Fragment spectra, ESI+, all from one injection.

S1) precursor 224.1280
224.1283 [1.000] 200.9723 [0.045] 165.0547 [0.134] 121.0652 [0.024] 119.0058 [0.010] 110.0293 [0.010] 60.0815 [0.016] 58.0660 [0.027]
Mass differences fit C3H9N to 165.0547. Best ion formula, uncertain: C12H18NO3+. This scan alone may not settle the call. It comes off at 0.0 min.

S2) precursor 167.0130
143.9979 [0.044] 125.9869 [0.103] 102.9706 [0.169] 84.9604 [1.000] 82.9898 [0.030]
Likely calcium adduct ion: CaC5H7N2O2+. It comes off at 0.1 min.

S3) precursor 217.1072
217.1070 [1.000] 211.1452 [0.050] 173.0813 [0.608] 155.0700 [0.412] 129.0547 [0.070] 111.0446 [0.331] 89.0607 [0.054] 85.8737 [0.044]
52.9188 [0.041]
[M+H]+ of C10H16O5; best candidate, uncertain: Lactone G (AA-DEG), O=C1CCCCC(=O)OCCOCCO1. This scan alone may not settle the call. It comes off at 0.9 min.
Structure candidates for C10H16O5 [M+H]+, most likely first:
- 52% Lactone G (AA-DEG), O=C1CCCCC(=O)OCCOCCO1
- 48% other

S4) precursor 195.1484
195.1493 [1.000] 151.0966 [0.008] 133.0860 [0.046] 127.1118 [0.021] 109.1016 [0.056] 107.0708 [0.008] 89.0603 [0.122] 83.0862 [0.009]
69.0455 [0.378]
Small ions: 127.1118 C8H15O+, 109.1016 C8H13+, 69.0455 C3H5N2+. No confident formula. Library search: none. It comes off at 1.1 min.

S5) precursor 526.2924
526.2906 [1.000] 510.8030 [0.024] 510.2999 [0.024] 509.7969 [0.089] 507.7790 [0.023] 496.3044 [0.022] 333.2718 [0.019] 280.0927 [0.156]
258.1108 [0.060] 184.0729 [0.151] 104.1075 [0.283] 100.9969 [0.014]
Small ions: 104.1075 C5H14NO+. Often a marker: 104.1075 (choline); isomers are possible. Ranked ion formulas (unconfirmed): C25H46NNaO7P+, score 0.35. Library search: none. It comes off at 1.1 min.

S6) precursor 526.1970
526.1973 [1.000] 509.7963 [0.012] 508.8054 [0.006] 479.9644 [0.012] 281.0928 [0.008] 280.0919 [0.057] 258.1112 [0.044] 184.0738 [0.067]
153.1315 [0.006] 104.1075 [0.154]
Small ions: 104.1075 C5H14NO+. Often a marker: 104.1075 (choline); isomers are possible. Ranked ion formulas (unconfirmed): C23H33N3O9P+, score 0.20. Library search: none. It comes off at 1.2 min.

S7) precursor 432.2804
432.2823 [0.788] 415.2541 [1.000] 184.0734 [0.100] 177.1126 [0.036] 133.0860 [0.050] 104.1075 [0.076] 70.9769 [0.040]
Likely Nonaethylene glycol, OCCOCCOCCOCCOCCOCCOCCOCCOCCO (C18H38O10, [M+NH4]+). It comes off at 1.3 min.
Structure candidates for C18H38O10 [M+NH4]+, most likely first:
- 85% Nonaethylene glycol, OCCOCCOCCOCCOCCOCCOCCOCCOCCO
- 15% other

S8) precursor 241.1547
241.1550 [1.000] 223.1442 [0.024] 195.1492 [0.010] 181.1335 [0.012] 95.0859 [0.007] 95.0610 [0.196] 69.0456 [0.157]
Mass differences fit H2O to 223.1442. Small ions: 95.0610 C5H7N2+. No confident formula. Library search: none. It comes off at 1.4 min.

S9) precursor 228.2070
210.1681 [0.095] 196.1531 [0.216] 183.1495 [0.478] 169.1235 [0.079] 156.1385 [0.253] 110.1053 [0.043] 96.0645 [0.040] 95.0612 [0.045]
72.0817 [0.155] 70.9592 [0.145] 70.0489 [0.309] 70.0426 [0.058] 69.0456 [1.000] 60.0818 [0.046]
Mass differences fit C2H7N to 183.1495. Best ion formula, uncertain: C12H26N3O+. This scan alone may not settle the call. It comes off at 1.4 min.

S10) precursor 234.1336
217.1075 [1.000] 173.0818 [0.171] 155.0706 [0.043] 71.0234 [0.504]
Best ion formula, uncertain: C10H20NO5+. This scan alone may not settle the call. It comes off at 1.9 min.
Structure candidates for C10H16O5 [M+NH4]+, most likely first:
- 17% Lactone G (AA-DEG), O=C1CCCCC(=O)OCCOCCO1
- 83% other

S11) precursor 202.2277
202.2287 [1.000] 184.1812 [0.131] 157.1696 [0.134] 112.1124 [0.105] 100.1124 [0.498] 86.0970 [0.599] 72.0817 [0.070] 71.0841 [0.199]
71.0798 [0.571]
Mass differences fit C2H7N to 157.1696. [M+H]+ of C11H27N3; best candidate, uncertain: 2,6,10-Trimethyl-2,6,10-triazaundecane, CN(C)CCCN(C)CCCN(C)C. This scan alone may not settle the call. It comes off at 2.0 min.
Structure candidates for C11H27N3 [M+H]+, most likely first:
- 52% 2,6,10-Trimethyl-2,6,10-triazaundecane, CN(C)CCCN(C)CCCN(C)C
- 48% other

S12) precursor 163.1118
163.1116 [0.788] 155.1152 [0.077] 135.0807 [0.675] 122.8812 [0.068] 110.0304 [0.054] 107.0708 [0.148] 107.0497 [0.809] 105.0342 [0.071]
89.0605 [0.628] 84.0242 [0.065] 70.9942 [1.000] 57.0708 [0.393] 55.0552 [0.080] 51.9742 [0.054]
Mass differences fit C2H4 to 135.0807, C4H8 to 107.0497. Best ion formula, uncertain: C11H15O+. This scan alone may not settle the call. It comes off at 2.2 min.

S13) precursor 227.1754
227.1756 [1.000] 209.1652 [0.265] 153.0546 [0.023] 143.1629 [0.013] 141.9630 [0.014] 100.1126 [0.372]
Mass differences fit H2O to 209.1652. Small ions: 100.1126 C6H14N+. Ranked ion formulas (unconfirmed): C12H23N2O2+, score 0.75. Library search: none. It comes off at 2.2 min.

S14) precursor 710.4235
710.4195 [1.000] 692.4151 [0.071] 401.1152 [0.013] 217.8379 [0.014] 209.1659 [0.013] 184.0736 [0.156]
Ranked ion formulas (unconfirmed): C36H60N3O11+, score 0.08. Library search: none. It comes off at 2.3 min.

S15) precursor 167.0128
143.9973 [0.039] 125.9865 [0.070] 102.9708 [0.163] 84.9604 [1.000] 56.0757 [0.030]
Likely calcium adduct ion: CaC5H7N2O2+. It comes off at 2.4 min.

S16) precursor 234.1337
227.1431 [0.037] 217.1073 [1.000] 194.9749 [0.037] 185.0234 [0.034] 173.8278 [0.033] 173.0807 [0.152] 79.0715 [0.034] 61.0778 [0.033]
Mass differences fit NH3 to 217.1073. [M+NH4]+ of C10H16O5; best candidate, uncertain: Lactone G (AA-DEG), O=C1CCCCC(=O)OCCOCCO1. This scan alone may not settle the call. It comes off at 2.5 min.
Structure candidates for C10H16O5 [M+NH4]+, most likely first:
- 62% Lactone G (AA-DEG), O=C1CCCCC(=O)OCCOCCO1
- 38% other

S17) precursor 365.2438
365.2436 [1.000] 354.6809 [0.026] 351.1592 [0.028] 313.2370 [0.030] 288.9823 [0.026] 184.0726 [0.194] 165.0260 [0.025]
Ranked ion formulas (unconfirmed): C20H33N2O4+, score 0.08. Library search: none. It comes off at 2.5 min.

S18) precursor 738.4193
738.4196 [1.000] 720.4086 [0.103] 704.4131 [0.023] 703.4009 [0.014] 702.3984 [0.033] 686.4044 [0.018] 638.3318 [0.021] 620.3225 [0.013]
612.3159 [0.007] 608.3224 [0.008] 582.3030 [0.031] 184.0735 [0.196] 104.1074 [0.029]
Mass differences fit H2O to 720.4086. Small ions: 104.1074 C5H14NO+. Ranked ion formulas (unconfirmed): C37H60N3O12+, score 0.08. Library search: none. It comes off at 2.6 min.

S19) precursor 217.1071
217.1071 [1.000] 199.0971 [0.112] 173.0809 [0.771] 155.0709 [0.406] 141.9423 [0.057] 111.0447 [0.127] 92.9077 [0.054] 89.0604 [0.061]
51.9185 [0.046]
Best ion formula, uncertain: C10H17O5+. This scan alone may not settle the call. It comes off at 2.6 min.
Structure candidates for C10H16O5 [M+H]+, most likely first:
- 34% Lactone G (AA-DEG), O=C1CCCCC(=O)OCCOCCO1
- 66% other

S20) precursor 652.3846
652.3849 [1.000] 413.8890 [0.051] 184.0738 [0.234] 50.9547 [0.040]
Best ion formula, uncertain: C31H59NO11P+. It comes off at 2.7 min.

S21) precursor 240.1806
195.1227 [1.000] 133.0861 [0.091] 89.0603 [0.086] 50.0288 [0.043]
Mass differences fit C2H7N to 195.1227. Ion C10H26NO5+, likely [M+NH4]+ of C10H22O5; structure open. It comes off at 2.7 min.
Structure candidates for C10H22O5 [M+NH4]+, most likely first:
- 36% 3,6,9,12-Tetraoxatetradecan-1-ol, CCOCCOCCOCCOCCO
- 64% other

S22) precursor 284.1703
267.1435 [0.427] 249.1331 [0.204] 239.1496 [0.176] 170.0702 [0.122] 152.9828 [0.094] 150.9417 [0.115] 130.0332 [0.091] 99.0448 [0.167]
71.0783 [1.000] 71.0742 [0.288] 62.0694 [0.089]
Mass differences fit NH3 to 267.1435, H2O + NH3 to 249.1331. Small ions: 99.0448 C5H7O2+. No confident formula. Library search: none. It comes off at 2.8 min.

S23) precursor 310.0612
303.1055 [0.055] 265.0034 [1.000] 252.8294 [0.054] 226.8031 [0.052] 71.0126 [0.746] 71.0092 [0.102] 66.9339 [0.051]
Mass differences fit C2H7N to 265.0034. Small ions: 71.0126 C3H3O2+. No confident formula. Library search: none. It comes off at 2.9 min.

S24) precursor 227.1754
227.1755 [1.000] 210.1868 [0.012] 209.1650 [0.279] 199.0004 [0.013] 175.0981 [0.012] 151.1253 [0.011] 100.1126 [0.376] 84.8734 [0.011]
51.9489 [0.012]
Mass differences fit H2O to 209.1650. Best ion formula, uncertain: C12H23N2O2+. This scan alone may not settle the call. It comes off at 2.9 min.
Structure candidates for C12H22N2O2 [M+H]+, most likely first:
- 34% 1,8-diazacyclotetradecane-2,7-dione, O=C1CCCCC(=O)NCCCCCCN1
- 66% other

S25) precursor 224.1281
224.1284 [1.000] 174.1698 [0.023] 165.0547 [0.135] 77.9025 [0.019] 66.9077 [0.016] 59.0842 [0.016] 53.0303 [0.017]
Mass differences fit C3H9N to 165.0547. Best ion formula, uncertain: C12H18NO3+. This scan alone may not settle the call. It comes off at 3.0 min.

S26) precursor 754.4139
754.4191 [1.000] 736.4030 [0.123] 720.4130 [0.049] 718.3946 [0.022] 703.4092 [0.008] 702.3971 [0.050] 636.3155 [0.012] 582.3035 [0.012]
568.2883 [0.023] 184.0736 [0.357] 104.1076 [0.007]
Mass differences fit H2O to 736.4030. Ranked ion formulas (unconfirmed): C33H66NNaO14P+, score 0.45. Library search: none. It comes off at 3.0 min.

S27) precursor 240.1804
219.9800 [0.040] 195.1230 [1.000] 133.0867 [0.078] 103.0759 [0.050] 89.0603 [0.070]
Ion C10H26NO5+, likely [M+NH4]+ of C10H22O5; structure open. Class: Organooxygen compounds. It comes off at 3.1 min.
Structure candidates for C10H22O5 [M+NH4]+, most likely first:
- 36% 3,6,9,12-Tetraoxatetradecan-1-ol, CCOCCOCCOCCOCCO
- 64% other

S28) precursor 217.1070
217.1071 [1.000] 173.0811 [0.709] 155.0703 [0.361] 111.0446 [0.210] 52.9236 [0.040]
Best ion formula, uncertain: C10H17O5+. This scan alone may not settle the call. It comes off at 3.4 min.
Structure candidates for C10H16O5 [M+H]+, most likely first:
- 34% Lactone G (AA-DEG), O=C1CCCCC(=O)OCCOCCO1
- 66% other

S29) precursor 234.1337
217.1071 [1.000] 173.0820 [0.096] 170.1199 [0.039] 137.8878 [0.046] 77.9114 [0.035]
Mass differences fit NH3 to 217.1071. [M+NH4]+ of C10H16O5; best candidate, uncertain: Lactone G (AA-DEG), O=C1CCCCC(=O)OCCOCCO1. This scan alone may not settle the call. It comes off at 3.4 min.
Structure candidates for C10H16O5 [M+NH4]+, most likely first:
- 66% Lactone G (AA-DEG), O=C1CCCCC(=O)OCCOCCO1
- 34% other

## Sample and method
MS platform: Q Exactive
Preparation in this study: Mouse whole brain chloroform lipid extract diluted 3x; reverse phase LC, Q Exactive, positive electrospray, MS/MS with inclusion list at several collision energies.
Material: lipid standard mix
Run type: standard
Dataset: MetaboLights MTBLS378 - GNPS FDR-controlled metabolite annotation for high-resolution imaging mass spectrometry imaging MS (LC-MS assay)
Keywords: GNPS Metabolomics MetaboLights
